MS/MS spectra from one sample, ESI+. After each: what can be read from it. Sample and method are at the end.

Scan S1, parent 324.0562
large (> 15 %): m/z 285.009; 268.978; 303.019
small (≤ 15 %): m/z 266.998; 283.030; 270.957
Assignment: Reads as siloxane background ion. Observed at 3.0 min.

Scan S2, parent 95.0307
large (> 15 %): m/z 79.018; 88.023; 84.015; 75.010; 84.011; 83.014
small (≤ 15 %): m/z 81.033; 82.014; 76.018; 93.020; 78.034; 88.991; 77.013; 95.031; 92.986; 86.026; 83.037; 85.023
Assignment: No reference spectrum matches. No formula scored well. Observed at 0.3 min.

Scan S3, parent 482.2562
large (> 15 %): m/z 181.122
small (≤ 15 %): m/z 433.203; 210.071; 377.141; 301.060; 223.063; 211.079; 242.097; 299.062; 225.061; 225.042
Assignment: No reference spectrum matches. Formula candidates: C25H40NO6S+ 0.53. If right, neutral C25H39NO6S, [M+H]+. Under C25H40NO6S+: peaks explained: 433.203 C24H33O5S+, 223.063 C8H15O5S+, 181.122 C11H17O2+. Observed at 6.3 min.

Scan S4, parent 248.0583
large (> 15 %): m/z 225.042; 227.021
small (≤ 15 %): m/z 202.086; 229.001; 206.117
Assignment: Reads as siloxane background ion. Observed at 3.8 min.

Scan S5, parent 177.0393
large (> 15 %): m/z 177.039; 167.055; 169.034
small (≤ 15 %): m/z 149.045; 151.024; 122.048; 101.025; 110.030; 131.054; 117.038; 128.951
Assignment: Reads as siloxane background ion. Observed at 2.4 min.

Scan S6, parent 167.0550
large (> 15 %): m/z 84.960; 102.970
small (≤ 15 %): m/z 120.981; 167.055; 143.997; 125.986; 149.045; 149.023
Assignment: C6H7N4O2+; most likely C6H6N4O2 as [M+H]+. No structure assigned. Some main peaks are unassigned, so the spectrum may be mixed. Observed at 5.5 min.

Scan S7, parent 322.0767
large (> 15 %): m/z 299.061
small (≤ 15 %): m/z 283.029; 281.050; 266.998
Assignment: Reads as siloxane background ion. Observed at 6.2 min.

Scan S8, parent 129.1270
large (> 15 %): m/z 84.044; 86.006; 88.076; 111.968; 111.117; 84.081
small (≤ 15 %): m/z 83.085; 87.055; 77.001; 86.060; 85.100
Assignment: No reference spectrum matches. No formula scored well. Mass differences fit H2O to 111.117. Low-mass fragments fit 111.117 C8H15+, 84.081 C5H10N+, 83.085 C6H11+. Observed at 5.4 min.

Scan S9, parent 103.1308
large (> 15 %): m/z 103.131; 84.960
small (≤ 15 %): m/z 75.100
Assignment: Best ion formula, uncertain: C6H16N+. The selected precursor is its M+1 isotope peak. Observed at 0.4 min.

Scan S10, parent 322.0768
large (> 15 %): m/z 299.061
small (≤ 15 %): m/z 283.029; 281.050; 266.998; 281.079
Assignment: Reads as siloxane background ion. Observed at 3.6 min.

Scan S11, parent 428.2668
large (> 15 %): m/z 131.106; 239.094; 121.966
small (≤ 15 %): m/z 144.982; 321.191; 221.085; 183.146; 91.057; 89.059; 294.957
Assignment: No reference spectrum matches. Formula candidates: C19H42NO7S+ 0.11. Low-mass fragments fit 131.106 C7H15O2+. Observed at 7.1 min.

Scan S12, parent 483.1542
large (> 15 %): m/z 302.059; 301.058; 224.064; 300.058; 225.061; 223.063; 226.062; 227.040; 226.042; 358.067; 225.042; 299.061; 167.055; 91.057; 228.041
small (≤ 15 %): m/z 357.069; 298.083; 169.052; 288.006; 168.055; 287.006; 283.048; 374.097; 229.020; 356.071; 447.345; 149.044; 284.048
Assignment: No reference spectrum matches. No formula scored well. Low-mass fragments fit 168.055 C10H6N3+, 149.044 C5H9O5+. Observed at 6.2 min.

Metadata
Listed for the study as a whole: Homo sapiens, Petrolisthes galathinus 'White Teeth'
Instrument: Q Exactive
Study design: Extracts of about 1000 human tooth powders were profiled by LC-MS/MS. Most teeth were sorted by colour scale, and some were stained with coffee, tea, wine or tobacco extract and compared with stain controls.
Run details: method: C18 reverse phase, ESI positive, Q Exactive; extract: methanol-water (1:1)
Study: phase2 1000 teeth
Keywords: Teeth, Stains
